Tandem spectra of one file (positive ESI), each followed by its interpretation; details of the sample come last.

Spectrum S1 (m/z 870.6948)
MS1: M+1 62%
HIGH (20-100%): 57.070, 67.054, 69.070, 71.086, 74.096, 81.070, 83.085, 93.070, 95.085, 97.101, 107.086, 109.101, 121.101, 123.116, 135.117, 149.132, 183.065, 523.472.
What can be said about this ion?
Small ions: 149.132 C11H17+, 135.117 C10H15+, 123.116 C9H15+, 121.101 C9H13+, 109.101 C8H13+, 107.086 C8H11+, 97.101 C7H13+, 95.085 C7H11+, 93.070 C7H9+, 83.085 C6H11+, 81.070 C6H9+, 74.096 C4H12N+, 71.086 C5H11+, 69.070 C5H9+, 67.054 C5H7+, 57.070 C4H9+. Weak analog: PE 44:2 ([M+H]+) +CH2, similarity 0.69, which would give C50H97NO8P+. Elutes at 23.4 min. Collision energy 27.5.

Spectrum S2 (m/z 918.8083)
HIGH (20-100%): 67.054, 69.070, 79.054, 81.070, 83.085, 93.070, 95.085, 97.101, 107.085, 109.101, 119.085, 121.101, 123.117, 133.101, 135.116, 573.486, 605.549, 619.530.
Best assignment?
Small ions: 135.116 C10H15+, 133.101 C10H13+, 123.117 C9H15+, 121.101 C9H13+, 119.085 C9H11+, 109.101 C8H13+, 107.085 C8H11+, 97.101 C7H13+, 95.085 C7H11+, 93.070 C7H9+, 83.085 C6H11+, 81.070 C6H9+, 79.054 C6H7+, 69.070 C5H9+, 67.054 C5H7+. The spectrum may be mixed. Elutes at 23.5 min. Collision energy 27.5.

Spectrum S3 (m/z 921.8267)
HIGH (20-100%): 57.070 [C4H9+], 67.054 [C5H7+], 69.070 [C5H9+], 71.085 [C5H11+], 81.070 [C6H9+], 83.085 [C6H11+], 93.070 [C7H9+], 95.085 [C7H11+], 97.101 [C7H13+], 102.128, 107.085 [C8H11+], 109.101 [C8H13+], 121.101 [C9H13+], 123.116 [C9H15+], 135.117 [C10H15+], 149.132 [C11H17+], 577.520 [C37H69O4+], 578.521.
Annotation?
Ion formula probably C61H109O5+. The spectrum may be mixed. Elutes at 23.5 min. Collision energy 27.5.

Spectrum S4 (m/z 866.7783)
HIGH (20-100%): 57.070 [C4H9+], 67.054 [C5H7+], 69.070 [C5H9+], 71.086 [C5H11+], 81.070 [C6H9+], 83.085 [C6H11+], 85.101 [C6H13+], 93.070 [C7H9+], 95.085 [C7H11+], 97.101 [C7H13+], 109.101 [C8H13+], 121.101 [C9H13+], 123.117 [C9H15+], 135.117 [C10H15+], 313.273 [C19H37O3+], 521.456 [C33H61O4+], 551.503 [C35H67O4+], 623.504.
What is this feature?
Ion formula probably C53H104NO7+. The spectrum may be mixed. Elutes at 23.6 min. Collision energy 27.5.

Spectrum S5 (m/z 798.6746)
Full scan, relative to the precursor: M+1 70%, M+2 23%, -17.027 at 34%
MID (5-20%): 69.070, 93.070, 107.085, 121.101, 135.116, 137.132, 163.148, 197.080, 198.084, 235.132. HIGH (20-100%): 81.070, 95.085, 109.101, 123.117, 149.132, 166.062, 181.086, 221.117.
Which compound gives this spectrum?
Small ions: 163.148 C12H19+, 149.132 C11H17+, 137.132 C10H17+, 135.116 C10H15+, 123.117 C9H15+, 121.101 C9H13+, 109.101 C8H13+, 107.085 C8H11+, 95.085 C7H11+, 93.070 C7H9+, 81.070 C6H9+, 69.070 C5H9+. Elutes at 23.5 min. Collision energy 27.5.

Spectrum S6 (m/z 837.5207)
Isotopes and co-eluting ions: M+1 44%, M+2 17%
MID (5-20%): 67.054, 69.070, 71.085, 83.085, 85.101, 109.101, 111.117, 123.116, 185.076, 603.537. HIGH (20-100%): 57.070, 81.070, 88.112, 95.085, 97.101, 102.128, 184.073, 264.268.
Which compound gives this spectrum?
Small ions: 123.116 C9H15+, 111.117 C8H15+, 109.101 C8H13+, 102.128 C6H16N+, 97.101 C7H13+, 95.085 C7H11+, 88.112 C5H14N+, 85.101 C6H13+, 83.085 C6H11+, 81.070 C6H9+, 71.085 C5H11+, 69.070 C5H9+, 67.054 C5H7+, 57.070 C4H9+. Elutes at 23.4 min. Collision energy 27.5.

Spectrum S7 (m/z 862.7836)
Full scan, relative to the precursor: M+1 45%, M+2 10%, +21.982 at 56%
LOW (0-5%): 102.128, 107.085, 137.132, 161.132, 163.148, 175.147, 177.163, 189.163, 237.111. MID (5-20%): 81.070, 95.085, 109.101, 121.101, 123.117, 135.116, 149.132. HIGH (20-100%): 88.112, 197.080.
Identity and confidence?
Small ions: 149.132 C11H17+, 135.116 C10H15+, 123.117 C9H15+, 121.101 C9H13+, 109.101 C8H13+, 95.085 C7H11+, 88.112 C5H14N+, 81.070 C6H9+. Elutes at 23.6 min. Collision energy 27.5.

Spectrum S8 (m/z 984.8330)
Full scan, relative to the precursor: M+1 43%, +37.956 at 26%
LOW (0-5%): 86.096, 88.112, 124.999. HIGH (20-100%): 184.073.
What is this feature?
Tentatively the lipid PC 50:1 (C58H114NO8P, [M+H]+). Estimated probability 0.68. Elutes at 23.6 min. Collision energy 27.5.

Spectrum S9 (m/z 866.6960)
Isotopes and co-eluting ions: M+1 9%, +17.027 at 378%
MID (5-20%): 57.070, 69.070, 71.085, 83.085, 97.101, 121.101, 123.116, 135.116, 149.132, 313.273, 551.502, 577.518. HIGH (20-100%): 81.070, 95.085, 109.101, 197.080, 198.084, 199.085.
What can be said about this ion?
Small ions: 149.132 C11H17+, 135.116 C10H15+, 123.116 C9H15+, 121.101 C9H13+, 109.101 C8H13+, 97.101 C7H13+, 95.085 C7H11+, 83.085 C6H11+, 81.070 C6H9+, 71.085 C5H11+, 69.070 C5H9+, 57.070 C4H9+. Elutes at 23.6 min. Collision energy 27.5.

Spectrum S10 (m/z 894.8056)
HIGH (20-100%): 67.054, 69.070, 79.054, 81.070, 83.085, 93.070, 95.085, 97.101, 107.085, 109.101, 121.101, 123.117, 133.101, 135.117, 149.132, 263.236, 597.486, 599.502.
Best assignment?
Small ions: 149.132 C11H17+, 135.117 C10H15+, 133.101 C10H13+, 123.117 C9H15+, 121.101 C9H13+, 109.101 C8H13+, 107.085 C8H11+, 97.101 C7H13+, 95.085 C7H11+, 93.070 C7H9+, 83.085 C6H11+, 81.070 C6H9+, 79.054 C6H7+, 69.070 C5H9+, 67.054 C5H7+. The spectrum may be mixed. Elutes at 23.4 min. Collision energy 27.5.

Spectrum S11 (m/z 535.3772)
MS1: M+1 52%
LOW (0-5%): 181.086 [C10H13O3+]. MID (5-20%): 81.070 [C6H9+], 95.085 [C7H11+], 107.085 [C8H11+], 109.101 [C8H13+], 121.101 [C9H13+], 123.116 [C9H15+], 135.116 [C10H15+], 147.116 [C11H15+], 149.132 [C11H17+], 161.132 [C12H17+], 163.148 [C12H19+], 175.148 [C13H19+], 189.163 [C14H21+], 203.179 [C15H23+], 237.111 [C13H17O4+], 535.376 [C35H51O4+ (precursor)]. HIGH (20-100%): 197.080 [C10H13O4+].
What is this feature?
Ion formula probably C35H51O4+. Estimated probability 0.59. Elutes at 23.6 min. Collision energy 27.5.

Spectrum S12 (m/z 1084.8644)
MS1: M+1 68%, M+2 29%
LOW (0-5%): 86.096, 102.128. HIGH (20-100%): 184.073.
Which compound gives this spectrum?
Probably PC 58:7, C66H118NO8P, as [M+H]+. Estimated probability 0.81. Elutes at 23.5 min. Collision energy 27.5.

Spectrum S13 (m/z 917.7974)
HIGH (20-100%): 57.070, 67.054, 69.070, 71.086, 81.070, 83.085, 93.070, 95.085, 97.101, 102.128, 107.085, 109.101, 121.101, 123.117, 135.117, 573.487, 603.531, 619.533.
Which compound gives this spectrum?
Ion formula probably C57H106NO7+. What was isolated is the M+1 isotope of that ion. Estimated probability 0.79. Elutes at 23.5 min. Collision energy 27.5.

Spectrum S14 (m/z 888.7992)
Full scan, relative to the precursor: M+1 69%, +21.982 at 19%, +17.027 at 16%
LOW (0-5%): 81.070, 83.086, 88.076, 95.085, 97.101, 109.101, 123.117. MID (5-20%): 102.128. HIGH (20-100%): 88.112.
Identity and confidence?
Ion formula probably C56H106NO6+. Class: Glycerolipids. Estimated probability 0.83. Elutes at 23.6 min. Collision energy 27.5.

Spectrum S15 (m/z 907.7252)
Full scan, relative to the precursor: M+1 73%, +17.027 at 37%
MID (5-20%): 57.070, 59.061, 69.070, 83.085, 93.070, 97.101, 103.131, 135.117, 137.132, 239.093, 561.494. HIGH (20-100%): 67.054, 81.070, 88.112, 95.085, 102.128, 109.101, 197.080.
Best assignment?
Small ions: 137.132 C10H17+, 135.117 C10H15+, 109.101 C8H13+, 102.128 C6H16N+, 97.101 C7H13+, 95.085 C7H11+, 93.070 C7H9+, 88.112 C5H14N+, 83.085 C6H11+, 81.070 C6H9+, 69.070 C5H9+, 67.054 C5H7+, 59.061 C2H7N2+, 57.070 C4H9+. Elutes at 23.6 min. Collision energy 27.5.

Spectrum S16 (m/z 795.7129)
LOW (0-5%): 69.070, 83.085, 107.085 [C8H11+], 137.132 [C10H17+], 147.116, 161.132, 175.148, 177.163. MID (5-20%): 81.070 [C6H9+], 95.085 [C7H11+], 109.101 [C8H13+], 121.101 [C9H13+], 123.116 [C9H15+], 135.116 [C10H15+], 149.132 [C11H17+], 163.148 [C12H19+], 237.111 [C13H17O4+]. HIGH (20-100%): 197.080 [C10H13O4+].
What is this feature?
Ion formula probably C48H95N2O6+. This ion alone may not settle the call. Estimated probability 0.73. The spectrum may be mixed. Elutes at 23.6 min. Collision energy 27.5.

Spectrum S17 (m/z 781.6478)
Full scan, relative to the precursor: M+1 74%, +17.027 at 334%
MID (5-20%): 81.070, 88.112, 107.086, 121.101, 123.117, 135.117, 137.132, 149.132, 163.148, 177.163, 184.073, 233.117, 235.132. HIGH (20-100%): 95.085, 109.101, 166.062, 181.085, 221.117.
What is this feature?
Small ions: 163.148 C12H19+, 149.132 C11H17+, 137.132 C10H17+, 135.117 C10H15+, 123.117 C9H15+, 121.101 C9H13+, 109.101 C8H13+, 107.086 C8H11+, 95.085 C7H11+, 88.112 C5H14N+, 81.070 C6H9+. Elutes at 23.5 min. Collision energy 27.5.

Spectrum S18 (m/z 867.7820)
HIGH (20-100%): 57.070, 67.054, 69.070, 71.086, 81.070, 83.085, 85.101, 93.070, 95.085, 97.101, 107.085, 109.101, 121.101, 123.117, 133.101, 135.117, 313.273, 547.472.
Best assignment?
Small ions: 135.117 C10H15+, 133.101 C10H13+, 123.117 C9H15+, 121.101 C9H13+, 109.101 C8H13+, 107.085 C8H11+, 97.101 C7H13+, 95.085 C7H11+, 93.070 C7H9+, 85.101 C6H13+, 83.085 C6H11+, 81.070 C6H9+, 71.086 C5H11+, 69.070 C5H9+, 67.054 C5H7+, 57.070 C4H9+. The spectrum may be mixed. Elutes at 23.6 min. Collision energy 27.5.

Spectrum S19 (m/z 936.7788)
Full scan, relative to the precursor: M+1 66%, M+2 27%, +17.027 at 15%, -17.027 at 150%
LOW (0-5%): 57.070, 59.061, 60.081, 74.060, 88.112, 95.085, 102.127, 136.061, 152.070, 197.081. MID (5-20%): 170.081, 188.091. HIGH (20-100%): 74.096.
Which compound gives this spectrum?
Small ions: 170.081 C8H12NO3+, 74.096 C4H12N+. Elutes at 23.6 min. Collision energy 27.5.

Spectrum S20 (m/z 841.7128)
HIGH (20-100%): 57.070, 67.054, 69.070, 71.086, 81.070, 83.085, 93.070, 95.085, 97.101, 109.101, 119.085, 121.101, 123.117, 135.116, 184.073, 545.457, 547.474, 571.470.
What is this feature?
Small ions: 135.116 C10H15+, 123.117 C9H15+, 121.101 C9H13+, 119.085 C9H11+, 109.101 C8H13+, 97.101 C7H13+, 95.085 C7H11+, 93.070 C7H9+, 83.085 C6H11+, 81.070 C6H9+, 71.086 C5H11+, 69.070 C5H9+, 67.054 C5H7+, 57.070 C4H9+. Elutes at 23.4 min. Collision energy 27.5.

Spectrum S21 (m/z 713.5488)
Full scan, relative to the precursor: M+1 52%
LOW (0-5%): 121.101 [C9H13+], 137.132, 147.117, 161.132, 163.148, 175.147, 177.164, 189.164, 203.179, 237.112 [C13H17O4+], 713.545 [C48H73O4+ (precursor)]. MID (5-20%): 81.070 [C6H9+], 95.085 [C7H11+], 109.101 [C8H13+], 123.116 [C9H15+], 135.117 [C10H15+], 149.132 [C11H17+]. HIGH (20-100%): 197.080 [C10H13O4+].
What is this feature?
Ion formula probably C48H73O4+. Estimated probability 0.55. Elutes at 23.6 min. Collision energy 27.5.

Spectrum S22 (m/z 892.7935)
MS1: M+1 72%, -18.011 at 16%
MID (5-20%): 619.527 [C39H71O5+]. HIGH (20-100%): 57.070 [C4H9+], 67.054 [C5H7+], 69.070 [C5H9+], 71.086 [C5H11+], 81.070 [C6H9+], 83.085 [C6H11+], 95.085 [C7H11+], 97.101 [C7H13+], 109.101 [C8H13+], 121.101 [C9H13+], 123.117 [C9H15+], 135.116 [C10H15+], 313.273 [C19H37O3+], 339.289 [C21H39O3+], 575.501 [C37H67O4+], 577.518 [C37H69O4+], 601.519.
Best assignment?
Ion formula probably C55H106NO7+. Elutes at 23.6 min. Collision energy 27.5.

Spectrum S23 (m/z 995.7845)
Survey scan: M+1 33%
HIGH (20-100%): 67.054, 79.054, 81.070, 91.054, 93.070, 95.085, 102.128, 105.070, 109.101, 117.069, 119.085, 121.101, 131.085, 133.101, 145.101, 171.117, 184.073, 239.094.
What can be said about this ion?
Small ions: 171.117 C13H15+, 145.101 C11H13+, 133.101 C10H13+, 131.085 C10H11+, 121.101 C9H13+, 119.085 C9H11+, 117.069 C9H9+, 109.101 C8H13+, 105.070 C8H9+, 102.128 C6H16N+, 95.085 C7H11+, 93.070 C7H9+, 91.054 C7H7+, 81.070 C6H9+, 79.054 C6H7+, 67.054 C5H7+. Possible markers: 91.054 (benzyl or tropylium). Elutes at 23.5 min. Collision energy 27.5.

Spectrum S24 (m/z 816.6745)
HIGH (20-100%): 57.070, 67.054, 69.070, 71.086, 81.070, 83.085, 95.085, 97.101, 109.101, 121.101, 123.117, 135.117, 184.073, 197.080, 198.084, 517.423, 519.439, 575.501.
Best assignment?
Small ions: 135.117 C10H15+, 123.117 C9H15+, 121.101 C9H13+, 109.101 C8H13+, 97.101 C7H13+, 95.085 C7H11+, 83.085 C6H11+, 81.070 C6H9+, 71.086 C5H11+, 69.070 C5H9+, 67.054 C5H7+, 57.070 C4H9+. The spectrum may be mixed. Elutes at 23.6 min. Collision energy 27.5.

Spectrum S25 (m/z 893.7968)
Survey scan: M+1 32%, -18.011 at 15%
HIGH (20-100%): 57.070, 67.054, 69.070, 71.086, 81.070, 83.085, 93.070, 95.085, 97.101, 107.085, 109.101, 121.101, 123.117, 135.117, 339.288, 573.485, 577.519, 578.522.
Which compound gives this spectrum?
Ion formula probably C55H106NO7+. Elutes at 23.6 min. Collision energy 27.5.

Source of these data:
MS platform: Thermo Q Exactive Orbitrap
Study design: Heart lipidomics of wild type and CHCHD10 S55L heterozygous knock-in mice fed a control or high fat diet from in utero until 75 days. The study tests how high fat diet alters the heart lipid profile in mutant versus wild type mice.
Sample: method: positive mode; run type: pooled QC; material: Heart; chromatography: Reversed phase; Imtakt Cadenza CD-C18 (150 x 2.1mm, 3um); treatment: Control Diet
Dataset: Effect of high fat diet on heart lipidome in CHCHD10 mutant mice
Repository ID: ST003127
